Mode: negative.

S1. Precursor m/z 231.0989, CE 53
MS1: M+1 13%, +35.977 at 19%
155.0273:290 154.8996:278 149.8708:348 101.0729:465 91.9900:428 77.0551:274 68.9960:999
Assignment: Ion formula probably C9H15N2O5-. This scan alone may not settle the call. Some main peaks are unassigned, so the spectrum may be mixed. RT = 186 s

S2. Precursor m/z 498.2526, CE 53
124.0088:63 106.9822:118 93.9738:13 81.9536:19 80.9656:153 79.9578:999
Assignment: Likely formula C25H41NO7S ([M-H]-, ion C25H40NO7S-). Estimated probability 0.72. The spectrum may be mixed. RT = 199 s.
Chance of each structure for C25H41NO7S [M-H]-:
- CC(CC(=O)NCCS(=O)(=O)O)C1CCC2C3C(=O)CC4CC(O)CCC4(C)C3CC(O)C12C (in silico) 12%
- none of these 88%
Peak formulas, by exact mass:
- 80.9656 HO3S-

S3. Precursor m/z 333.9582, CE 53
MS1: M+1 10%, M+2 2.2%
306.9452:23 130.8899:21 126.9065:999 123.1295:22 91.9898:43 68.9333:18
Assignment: Reads as inorganic or metal-containing ion. Estimated probability 0.65. RT = 182 s

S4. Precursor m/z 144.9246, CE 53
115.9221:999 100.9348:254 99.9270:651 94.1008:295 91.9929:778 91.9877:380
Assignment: Reads as inorganic or metal-containing ion. This scan alone may not settle the call. Estimated probability 0.78. RT = 193 s

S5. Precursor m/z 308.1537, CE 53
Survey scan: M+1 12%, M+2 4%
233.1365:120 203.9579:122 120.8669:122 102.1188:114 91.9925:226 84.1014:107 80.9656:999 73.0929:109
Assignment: Likely formula C13H27NO5S ([M-H]-, ion C13H26NO5S-). This scan alone may not settle the call. Estimated probability 0.91. RT = 206 s.
Peak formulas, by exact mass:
- 80.9656 HO3S-

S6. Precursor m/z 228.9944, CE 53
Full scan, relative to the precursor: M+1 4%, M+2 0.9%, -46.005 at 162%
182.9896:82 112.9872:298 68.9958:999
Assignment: Ion formula probably C4H3F6O4-. Estimated probability 0.84. RT = 189 s.
Peak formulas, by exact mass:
- 68.9958 CF3-
- 182.9896 C3HF6O2- (loss of CH2O2)

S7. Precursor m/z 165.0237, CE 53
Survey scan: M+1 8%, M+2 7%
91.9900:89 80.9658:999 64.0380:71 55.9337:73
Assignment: Reads as inorganic or metal-containing ion. Estimated probability 0.65. RT = 170 s

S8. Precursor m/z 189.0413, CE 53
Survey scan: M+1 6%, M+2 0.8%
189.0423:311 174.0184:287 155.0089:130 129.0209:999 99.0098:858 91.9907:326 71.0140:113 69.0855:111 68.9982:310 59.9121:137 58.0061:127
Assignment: Mass differences fit C2H4O2 to 129.0209. RT = 195 s

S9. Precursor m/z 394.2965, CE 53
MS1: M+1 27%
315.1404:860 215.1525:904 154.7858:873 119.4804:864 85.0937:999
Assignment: Ion formula probably C23H40NO4-. Some main peaks are unassigned, so the spectrum may be mixed. RT = 193 s

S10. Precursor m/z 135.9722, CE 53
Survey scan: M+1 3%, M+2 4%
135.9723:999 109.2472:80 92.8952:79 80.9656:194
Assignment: Reads as inorganic or metal-containing ion. This scan alone may not settle the call. Estimated probability 0.78. RT = 176 s

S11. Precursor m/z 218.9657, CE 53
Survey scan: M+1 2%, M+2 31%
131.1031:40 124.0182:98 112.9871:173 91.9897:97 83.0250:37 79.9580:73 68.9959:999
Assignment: Ion formula probably C3H2ClF6O2-. Estimated probability 0.84. RT = 199 s.
Peak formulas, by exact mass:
- 68.9959 CF3-

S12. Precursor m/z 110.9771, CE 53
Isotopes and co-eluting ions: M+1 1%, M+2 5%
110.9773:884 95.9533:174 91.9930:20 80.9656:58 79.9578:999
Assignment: Reads as inorganic or metal-containing ion. Estimated probability 0.80. RT = 172 s

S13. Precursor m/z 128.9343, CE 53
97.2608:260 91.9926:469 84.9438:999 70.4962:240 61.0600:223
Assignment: Reads as inorganic or metal-containing ion. This scan alone may not settle the call. Estimated probability 0.78. RT = 180 s

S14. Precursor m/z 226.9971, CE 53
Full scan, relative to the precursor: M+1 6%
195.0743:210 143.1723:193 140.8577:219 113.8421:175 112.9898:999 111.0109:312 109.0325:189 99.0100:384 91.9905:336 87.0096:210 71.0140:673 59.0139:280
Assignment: Likely magnesium adduct ion: MgC8H8O4Cl-. Estimated probability 0.55. RT = 205 s

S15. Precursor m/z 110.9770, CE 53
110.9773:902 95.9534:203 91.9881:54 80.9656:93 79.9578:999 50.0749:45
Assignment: Reads as inorganic or metal-containing ion. Estimated probability 0.80. RT = 196 s

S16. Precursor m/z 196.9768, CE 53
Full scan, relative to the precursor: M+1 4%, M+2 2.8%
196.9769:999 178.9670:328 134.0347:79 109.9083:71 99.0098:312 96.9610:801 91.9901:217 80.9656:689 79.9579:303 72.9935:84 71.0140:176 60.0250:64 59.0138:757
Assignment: Mass differences fit H2O to 178.9670. RT = 182 s

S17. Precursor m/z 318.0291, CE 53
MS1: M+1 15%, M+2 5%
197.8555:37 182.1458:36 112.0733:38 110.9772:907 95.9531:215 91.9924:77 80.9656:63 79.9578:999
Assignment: Reads as inorganic or metal-containing ion. Estimated probability 0.80. RT = 180 s

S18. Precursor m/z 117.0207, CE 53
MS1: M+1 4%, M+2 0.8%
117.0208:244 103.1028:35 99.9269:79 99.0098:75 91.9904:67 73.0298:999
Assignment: Mass differences fit CO2 to 73.0298. RT = 202 s

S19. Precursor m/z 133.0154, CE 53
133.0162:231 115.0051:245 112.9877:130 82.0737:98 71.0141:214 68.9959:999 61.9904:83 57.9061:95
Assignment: Ion formula probably C5HN4O-. This scan alone may not settle the call. Some main peaks are unassigned, so the spectrum may be mixed. The spectrum may be mixed. RT = 196 s

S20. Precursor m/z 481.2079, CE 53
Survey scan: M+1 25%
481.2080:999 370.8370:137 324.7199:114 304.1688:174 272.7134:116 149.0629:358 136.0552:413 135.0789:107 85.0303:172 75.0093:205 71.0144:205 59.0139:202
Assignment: Likely formula C24H34O10 ([M-H]-, ion C24H33O10-). RT = 169 s

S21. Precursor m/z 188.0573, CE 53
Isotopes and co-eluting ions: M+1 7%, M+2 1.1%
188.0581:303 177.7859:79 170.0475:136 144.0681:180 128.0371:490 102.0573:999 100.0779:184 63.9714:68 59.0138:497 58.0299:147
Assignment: Mass differences fit CO2 to 144.0681, C2H4O2 to 128.0371, C3H2O3 to 102.0573, C5H7NO3 to 59.0138. RT = 202 s

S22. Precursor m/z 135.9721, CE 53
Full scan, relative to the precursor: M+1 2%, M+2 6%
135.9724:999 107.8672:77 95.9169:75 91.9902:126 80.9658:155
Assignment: Reads as inorganic or metal-containing ion. Estimated probability 0.65. RT = 199 s

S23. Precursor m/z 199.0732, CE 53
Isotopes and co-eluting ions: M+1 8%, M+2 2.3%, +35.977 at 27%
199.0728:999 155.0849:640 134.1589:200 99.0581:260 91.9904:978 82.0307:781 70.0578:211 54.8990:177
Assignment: Tentatively 2-[[(2S)-5-oxopyrrolidine-2-carbonyl]amino]propanoic acid, CC(NC(=O)C1CCC(=O)N1)C(=O)O or a related isomer (C8H12N2O4, [M-H]-). This scan alone may not settle the call. Estimated probability 0.64. RT = 202 s.
Chance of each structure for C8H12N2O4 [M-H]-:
- 2-[[(2S)-5-oxopyrrolidine-2-carbonyl]amino]propanoic acid, CC(NC(=O)C1CCC(=O)N1)C(=O)O 64%
- none of these 36%
Peak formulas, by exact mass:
- 82.0307 C4H4NO-
- 199.0728 precursor

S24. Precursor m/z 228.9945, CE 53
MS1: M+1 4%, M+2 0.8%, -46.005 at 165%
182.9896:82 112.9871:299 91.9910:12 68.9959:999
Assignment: Ion formula probably C4H3F6O4-. Estimated probability 0.84. RT = 212 s.
Peak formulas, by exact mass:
- 68.9959 CF3-
- 182.9896 C3HF6O2- (loss of CH2O2)

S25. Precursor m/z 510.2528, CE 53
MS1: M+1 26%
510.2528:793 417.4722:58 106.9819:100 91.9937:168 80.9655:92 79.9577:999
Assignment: Ion formula probably C26H40NO7S-. Likely class: Steroids and steroid derivatives. Estimated probability 0.68. RT = 192 s.
Peak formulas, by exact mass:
- 80.9655 HO3S-
- 106.9819 C2H3O3S-
- 510.2528 precursor

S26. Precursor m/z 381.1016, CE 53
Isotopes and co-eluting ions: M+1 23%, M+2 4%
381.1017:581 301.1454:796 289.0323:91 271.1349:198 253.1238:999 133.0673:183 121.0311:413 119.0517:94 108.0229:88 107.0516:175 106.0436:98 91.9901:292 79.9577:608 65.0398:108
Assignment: [M-H]- of C18H22O7S; best candidate, uncertain: Enterodiol sulfate, O=S(=O)(O)Oc1cccc(CC(CO)C(CO)Cc2cccc(O)c2)c1. Estimated probability 0.54. RT = 199 s.
Chance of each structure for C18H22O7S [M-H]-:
- Enterodiol sulfate, O=S(=O)(O)Oc1cccc(CC(CO)C(CO)Cc2cccc(O)c2)c1 54%
- none of these 46%
Peak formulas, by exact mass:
- 65.0398 C5H5-
- 253.1238 C17H17O2-
- 271.1349 C17H19O3-
- 301.1454 C18H21O4- (loss of SO3)
- 381.1017 precursor

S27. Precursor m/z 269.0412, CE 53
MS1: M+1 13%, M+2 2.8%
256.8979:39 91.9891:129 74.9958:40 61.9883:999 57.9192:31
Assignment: Ion formula probably C10H9N2O7-. This scan alone may not settle the call. Estimated probability 0.84. RT = 183 s

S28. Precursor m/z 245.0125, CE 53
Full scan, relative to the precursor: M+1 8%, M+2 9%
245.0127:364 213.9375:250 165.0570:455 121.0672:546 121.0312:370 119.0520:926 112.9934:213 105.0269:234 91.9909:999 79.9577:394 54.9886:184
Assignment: Tentatively 3-(3-Hydroxyphenyl)propionic acid sulfate, O=C(O)CCc1cccc(OS(=O)(=O)O)c1 or a related isomer (C9H10O6S, [M-H]-). RT = 173 s

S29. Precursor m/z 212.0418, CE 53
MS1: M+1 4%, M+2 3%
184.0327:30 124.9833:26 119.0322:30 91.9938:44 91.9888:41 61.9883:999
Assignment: Candidate ion formulas, none certain: C6H14NO3S2- (63% of fragment height). RT = 209 s

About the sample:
Instrument: Thermo Q Exactive Orbitrap
Sample: run type: pooled QC; material: Duodenum; sample source: Quality Control; chromatography: HILIC; Merck SeQuant ZIC-HILIC (150 x 2.1 mm, 5 µm); treatment group: Quality Control
Study: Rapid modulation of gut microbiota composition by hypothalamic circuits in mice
